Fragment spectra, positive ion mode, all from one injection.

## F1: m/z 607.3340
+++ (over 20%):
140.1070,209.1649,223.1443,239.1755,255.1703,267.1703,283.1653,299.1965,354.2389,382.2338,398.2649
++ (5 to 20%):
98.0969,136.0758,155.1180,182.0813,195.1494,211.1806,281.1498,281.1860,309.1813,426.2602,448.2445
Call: By mass alone: 98.0969 C6H12N+. No formula scored well. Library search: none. Elutes at 318 s.

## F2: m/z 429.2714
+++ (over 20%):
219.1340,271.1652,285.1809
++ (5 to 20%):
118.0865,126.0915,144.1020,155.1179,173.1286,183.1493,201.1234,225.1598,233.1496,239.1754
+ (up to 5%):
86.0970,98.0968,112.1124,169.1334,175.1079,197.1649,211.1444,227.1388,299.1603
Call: Ranked ion formulas (unconfirmed): C20H37N4O6+ (score 0.86, explains 100%). If right, neutral C20H36N4O6, [M+H]+. If C20H37N4O6+: fragment formulas: 285.1809 C14H25N2O4+, 271.1652 C13H23N2O4+, 239.1754 C13H23N2O2+, 233.1496 C10H21N2O4+, 225.1598 C12H21N2O2+, 219.1340 C9H19N2O4+, 201.1234 C9H17N2O3+, 183.1493 C10H19N2O+, 173.1286 C8H17N2O2+, 155.1179 C8H15N2O+, 144.1020 C7H14NO2+, 126.0915 C7H12NO+, 118.0865 C5H12NO2+, 98.0968 C6H12N+, 86.0970 C5H12N+. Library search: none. Elutes at 318 s.

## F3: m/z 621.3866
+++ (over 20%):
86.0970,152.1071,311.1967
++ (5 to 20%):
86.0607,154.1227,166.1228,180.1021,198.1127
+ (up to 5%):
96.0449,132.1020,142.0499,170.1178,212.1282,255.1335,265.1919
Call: Possibly a dimer of the ion at 311.1967. By mass alone: 86.0970 C5H12N+, 86.0607 C4H8NO+. Often a marker: 86.0970 (leucine or isoleucine immonium); isomers are possible. No formula scored well. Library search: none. Elutes at 319 s.

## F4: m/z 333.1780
+++ (over 20%):
174.1279 [C12H16N+],192.1140 [C12H16O2+•],216.1360 [C12H19NNaO+],220.1330 [C13H18NO2+],260.1258 [C13H19NNaO3+ loss of C3H7NO],287.1868,333.1809 [C16H26N2NaO4+ (precursor)]
++ (5 to 20%):
86.0970 [C5H12N+],112.1124 [C7H14N+],146.0966 [C10H12N+],174.1053,186.1489 [C10H20NO2+],187.0755,188.1433 [C13H18N+],220.1084,230.1521 [C13H21NNaO+],234.1475 [C12H21NNaO2+ loss of C4H5NO2],274.1414 [C14H21NNaO3+ loss of C2H5NO],305.1859
+ (up to 5%):
278.1358 [C13H21NNaO4+ loss of C3H5N],289.2020,292.1508 [C14H23NNaO4+ loss of C2H3N]
Call: Tentative composition C16H26N2NaO4+. This ion alone may not settle the call. Estimated probability 0.84. Elutes at 319 s.

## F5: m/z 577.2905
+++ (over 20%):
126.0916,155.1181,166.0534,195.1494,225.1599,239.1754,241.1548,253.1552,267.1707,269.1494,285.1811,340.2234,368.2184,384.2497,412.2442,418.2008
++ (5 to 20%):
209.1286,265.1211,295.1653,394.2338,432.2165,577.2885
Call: By mass alone: 155.1181 C8H15N2O+, 126.0916 C7H12NO+. No formula scored well. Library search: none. Elutes at 321 s.

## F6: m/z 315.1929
+++ (over 20%):
86.0970 [C5H12N+],118.0866 [C5H12NO2+],170.1177 [C9H16NO2+],238.1439 [C13H20NO3+ loss of C2H7NO2]
++ (5 to 20%):
132.1021 [C6H14NO2+],156.1022 [C8H14NO2+],156.1384 [C9H18NO+],192.1384 [C12H18NO+],210.1491 [C12H20NO2+],241.1369,269.1286
+ (up to 5%):
126.1282,142.1227 [C8H16NO+],144.0842,170.1542,184.1336 [C10H18NO2+],198.1485,201.0866,244.1314,253.1367,269.1537,274.1022
Call: Ion C15H27N2O5+, likely [M+H]+ of C15H26N2O5; structure open. Likely class: Carboxylic acids and derivatives. This scan alone may not settle the call. Estimated probability 0.81. Elutes at 320 s.

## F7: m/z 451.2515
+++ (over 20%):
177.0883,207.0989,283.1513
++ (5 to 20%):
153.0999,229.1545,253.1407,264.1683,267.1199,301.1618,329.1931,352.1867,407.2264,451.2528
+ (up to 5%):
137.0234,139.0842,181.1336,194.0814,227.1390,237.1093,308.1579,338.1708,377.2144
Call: No formula scored well. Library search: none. Elutes at 319 s.

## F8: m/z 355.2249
+++ (over 20%):
86.0971 [C5H12N+],125.0600 [C7H9O2+],196.1333 [C11H18NO2+],231.1705 [C11H23N2O3+]
++ (5 to 20%):
120.0812 [C8H10N+],139.0755 [C8H11O2+],152.1072 [C9H14NO+],178.1228 [C11H16NO+],185.1652 [C10H21N2O+],192.1385 [C12H18NO+],210.1486 [C12H20NO2+],217.1550 [C10H21N2O3+],267.0294,309.1813 [C16H25N2O4+ loss of C2H6O],355.2229 [C18H31N2O5+ (precursor)]
+ (up to 5%):
95.0861,118.0868 [C5H12NO2+],132.1019,196.0972,224.1285,309.2180 [C17H29N2O3+ loss of CH2O2],337.0706
Call: Ion C18H31N2O5+, likely [M+H]+ of C18H30N2O5; structure open. Likely class: Carboxylic acids and derivatives. Estimated probability 0.87. Elutes at 314 s.

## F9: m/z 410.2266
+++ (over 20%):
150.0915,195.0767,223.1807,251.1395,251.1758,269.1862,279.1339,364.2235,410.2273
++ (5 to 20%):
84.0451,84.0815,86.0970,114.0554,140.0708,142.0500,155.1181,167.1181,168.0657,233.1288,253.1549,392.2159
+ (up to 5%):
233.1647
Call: By mass alone: 155.1181 C8H15N2O+, 142.0500 C6H8NO3+, 114.0554 C5H8NO2+, 86.0970 C5H12N+, 84.0815 C5H10N+, 84.0451 C4H6NO+. No formula scored well. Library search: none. Elutes at 317 s.

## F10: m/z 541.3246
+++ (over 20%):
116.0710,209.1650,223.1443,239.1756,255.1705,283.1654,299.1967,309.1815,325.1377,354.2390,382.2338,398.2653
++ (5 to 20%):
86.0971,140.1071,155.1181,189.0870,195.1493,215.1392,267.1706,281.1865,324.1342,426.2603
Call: By mass alone: 116.0710 C5H10NO2+, 86.0971 C5H12N+. No formula scored well. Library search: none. Elutes at 319 s.

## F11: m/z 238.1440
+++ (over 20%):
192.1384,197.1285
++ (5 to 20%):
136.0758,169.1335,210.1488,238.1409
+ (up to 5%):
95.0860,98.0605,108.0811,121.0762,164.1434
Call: Tentative composition C13H20NO3+. This spectrum alone may not be enough to confirm it. Some main peaks are unassigned, so the spectrum may be mixed. Elutes at 320 s.

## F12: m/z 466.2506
+++ (over 20%):
265.1524 [C12H22N2NaO3+],422.2264 [C19H33N3NaO6+ loss of C2H4O],466.2513 [C21H37N3NaO7+ (precursor)]
++ (5 to 20%):
154.0839 [C6H13NNaO2+],166.0840 [C7H13NNaO2+],220.1699 [C14H22NO+],229.1547 [C11H21N2O3+],230.1582,235.1418 [C11H20N2NaO2+],263.1366 [C12H20N2NaO3+],279.1680 [C13H24N2NaO3+],291.1319 [C13H20N2NaO4+],305.1482 [C14H22N2NaO4+],307.1645,307.2020,309.1418 [C13H22N2NaO5+],309.1785 [C14H26N2NaO4+],337.2500 [C19H33N2O3+],353.1677 [C15H26N2NaO6+],412.2834,420.2871
+ (up to 5%):
323.1942 [C15H28N2NaO4+]
Call: Tentative composition C21H37N3NaO7+. This scan alone may not settle the call. Estimated probability 0.73. Elutes at 315 s.

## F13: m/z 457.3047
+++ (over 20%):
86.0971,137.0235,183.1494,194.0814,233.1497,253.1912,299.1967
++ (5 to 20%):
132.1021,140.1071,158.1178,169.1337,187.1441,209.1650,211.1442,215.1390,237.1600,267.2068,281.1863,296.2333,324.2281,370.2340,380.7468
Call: By mass alone: 158.1178 C8H16NO2+, 132.1021 C6H14NO2+, 86.0971 C5H12N+. Often a marker: 86.0971 (leucine or isoleucine immonium); isomers are possible. Ranked ion formulas (unconfirmed): C27H41N2O4+ (score 0.14, explains 96%). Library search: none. Elutes at 315 s.

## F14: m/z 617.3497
+++ (over 20%):
165.0885 [C6H9N6+],177.0884 [C7H9N6+],195.0990 [C7H11N6O+],207.0990 [C8H11N6O+],283.1514
++ (5 to 20%):
163.0728 [C6H7N6+],239.1251,253.1408,271.1511,301.1620
+ (up to 5%):
241.1407,269.1357,289.1616,315.1776,377.2150
Call: Tentative composition C23H45N12O8+. Estimated probability 0.60. Elutes at 314 s.
Ranked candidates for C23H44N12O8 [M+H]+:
- COCN(COC)c1nc(NCNc2nc(N(COC)COC)nc(N(COC)COC)n2)nc(N(COC)COC)n1 0.21
- something else 0.79

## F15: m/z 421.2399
+++ (over 20%):
177.0885 [C7H9N6+],207.0991 [C8H11N6O+],283.1514 [C10H23N2O7+]
++ (5 to 20%):
86.0970 [C5H12N+],211.1443 [C11H19N2O2+],253.1407 [C9H21N2O6+],301.1619 [C11H21N6O4+]
+ (up to 5%):
244.1332,262.1443,290.1382,329.1931 [C13H25N6O4+ loss of C3H8O3]
Call: [M+H]+ of C16H32N6O7, probably COCOCN(COC)c1nc(N(COC)COC)nc(N(COC)COC)n1. Likely class: Organonitrogen compounds. Estimated probability 0.75. Elutes at 317 s.
Ranked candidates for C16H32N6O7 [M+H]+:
- COCOCN(COC)c1nc(N(COC)COC)nc(N(COC)COC)n1 0.75
- something else 0.25

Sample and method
Sample origin: Alteromonas
MS platform: Q Exactive
Sample: extract: PPL SPE, not acidified; genotype: wild type; medium: iron-supplemented medium
Title: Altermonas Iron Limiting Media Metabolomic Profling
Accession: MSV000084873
